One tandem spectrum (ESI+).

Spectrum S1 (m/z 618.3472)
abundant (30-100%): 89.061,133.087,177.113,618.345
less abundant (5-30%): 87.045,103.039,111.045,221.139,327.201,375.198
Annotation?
Fragments with one fitting formula: 103.039 C4H7O3+, 89.061 C4H9O2+, 87.045 C4H7O2+. Observed at 180 s.

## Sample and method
Source: Homo sapiens
MS platform: Q-Tof Premier
Study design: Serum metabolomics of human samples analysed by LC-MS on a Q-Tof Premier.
Sample metadata: method: Q-Tof Premier; material: serum
Project: serum metabolomics
Tags: serum, metabolomics
